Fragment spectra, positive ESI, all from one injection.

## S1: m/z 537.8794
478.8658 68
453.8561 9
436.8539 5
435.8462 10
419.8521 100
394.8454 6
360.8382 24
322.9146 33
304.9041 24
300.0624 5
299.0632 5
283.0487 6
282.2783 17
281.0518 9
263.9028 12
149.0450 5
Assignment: Reads as inorganic or metal-containing ion. (p = 0.80). RT = 86.4 min

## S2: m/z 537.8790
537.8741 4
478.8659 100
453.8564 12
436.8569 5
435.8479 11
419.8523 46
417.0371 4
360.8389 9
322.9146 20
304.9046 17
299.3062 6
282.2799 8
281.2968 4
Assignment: Reads as inorganic or metal-containing ion. (p = 0.80). RT = 85.4 min

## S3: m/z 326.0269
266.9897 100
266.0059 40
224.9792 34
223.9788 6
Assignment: Mass differences fit C2H4O2 to 266.0059. Formula candidates: C12H12N3O4S2+ (96% of fragment height); C14H7F3NO5+ (90% of fragment height). The first would be C12H11N3O4S2 as [M+H]+. If C12H12N3O4S2+: fragments: 266.9897 C10H7N2O3S2+, 266.0059 C10H8N3O2S2+, 224.9792 C8H5N2O2S2+, 223.9788 C4H6N3O4S2+. RT = 86.0 min

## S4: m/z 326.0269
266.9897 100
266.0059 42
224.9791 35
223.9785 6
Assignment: Mass differences fit C2H4O2 to 266.0059. Formula candidates: C12H12N3O4S2+ (91% of fragment height). The first would be C12H11N3O4S2 as [M+H]+. If C12H12N3O4S2+: fragments: 266.9897 C10H7N2O3S2+, 266.0059 C10H8N3O2S2+, 224.9791 C8H5N2O2S2+, 223.9785 C4H6N3O4S2+. RT = 85.0 min

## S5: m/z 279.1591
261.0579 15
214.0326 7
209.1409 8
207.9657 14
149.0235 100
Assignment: Ion C16H23O4+, likely [M+H]+ of C16H22O4; structure open. Class: Benzene and substituted derivatives. (p = 0.78). RT = 86.1 min.
Peak assignments: 149.0235: C8H5O3+
Candidates for C16H22O4 [M+H]+, with the chance of each: Octyl hydrogen phthalate, CCCCCCCCOC(=O)c1ccccc1C(=O)O: 0.28 | Diisobutyl phthalate, CC(C)COC(=O)c1ccccc1C(=O)OCC(C)C: 0.07 | Dibutyl phthalate, CCCCOC(=O)c1ccccc1C(=O)OCCCC: 0.07 | 2-Methyl butyl propyl phthalate, CCCOC(=O)c1ccccc1C(=O)OCC(C)CC: 0.03 | other: 0.55

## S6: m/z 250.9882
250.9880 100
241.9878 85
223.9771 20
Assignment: Reads as inorganic or metal-containing ion. (p = 0.80). RT = 86.4 min

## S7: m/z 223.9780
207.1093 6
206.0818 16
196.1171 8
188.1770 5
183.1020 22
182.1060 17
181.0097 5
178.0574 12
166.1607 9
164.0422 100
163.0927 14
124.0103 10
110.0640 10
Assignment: Reads as inorganic or metal-containing ion. A better scan would help confirm this. (p = 0.78). RT = 86.0 min

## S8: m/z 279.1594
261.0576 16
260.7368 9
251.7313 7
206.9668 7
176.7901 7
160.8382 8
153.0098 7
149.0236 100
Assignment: Ion C16H23O4+, likely [M+H]+ of C16H22O4; structure open. Class: Benzene and substituted derivatives. (p = 0.87). RT = 85.0 min.
Peak assignments: 149.0236: C8H5O3+
Candidates for C16H22O4 [M+H]+, with the chance of each: Octyl hydrogen phthalate, CCCCCCCCOC(=O)c1ccccc1C(=O)O: 0.29 | Dibutyl phthalate, CCCCOC(=O)c1ccccc1C(=O)OCCCC: 0.06 | Diisobutyl phthalate, CC(C)COC(=O)c1ccccc1C(=O)OCC(C)C: 0.06 | other: 0.59

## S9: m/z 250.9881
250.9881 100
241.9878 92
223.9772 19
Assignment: Reads as inorganic or metal-containing ion. (p = 0.80). RT = 85.3 min

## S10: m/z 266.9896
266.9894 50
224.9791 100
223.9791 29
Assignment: Reads as inorganic or metal-containing ion. (p = 0.80). RT = 85.5 min

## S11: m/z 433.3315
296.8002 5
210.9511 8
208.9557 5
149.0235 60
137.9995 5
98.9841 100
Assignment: Best ion formula, uncertain: C27H45O4+. Some main peaks are unassigned, so the spectrum may be mixed. RT = 85.4 min

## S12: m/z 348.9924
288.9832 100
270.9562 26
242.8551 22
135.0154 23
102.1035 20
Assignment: Reads as inorganic or metal-containing ion. (p = 0.65). RT = 84.6 min

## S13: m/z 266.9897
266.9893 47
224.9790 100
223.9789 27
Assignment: Reads as inorganic or metal-containing ion. (p = 0.80). RT = 86.5 min

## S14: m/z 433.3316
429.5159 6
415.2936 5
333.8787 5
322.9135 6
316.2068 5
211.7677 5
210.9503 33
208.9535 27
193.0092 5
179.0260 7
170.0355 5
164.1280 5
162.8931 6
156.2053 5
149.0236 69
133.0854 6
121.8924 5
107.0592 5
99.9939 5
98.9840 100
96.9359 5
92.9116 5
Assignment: Best ion formula, uncertain: C27H45O4+. Some main peaks are unassigned, so the spectrum may be mixed. RT = 86.4 min

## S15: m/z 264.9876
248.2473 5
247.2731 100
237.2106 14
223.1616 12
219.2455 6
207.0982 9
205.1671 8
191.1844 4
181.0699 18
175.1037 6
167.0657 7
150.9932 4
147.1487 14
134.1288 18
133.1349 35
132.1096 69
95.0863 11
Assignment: Not annotated. RT = 86.6 min

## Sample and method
Species: Homo sapiens
MS platform: LTQ Orbitrap Velos
Study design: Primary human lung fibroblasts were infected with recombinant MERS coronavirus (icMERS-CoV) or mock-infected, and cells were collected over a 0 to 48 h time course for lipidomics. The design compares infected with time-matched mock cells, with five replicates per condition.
Time: 0 h
Method: lipidomics LC-MS/MS, positive mode, HSS T3, LTQ Orbitrap Velos
Treatment: mock infection (no virus)
Material: primary lung fibroblasts
Study: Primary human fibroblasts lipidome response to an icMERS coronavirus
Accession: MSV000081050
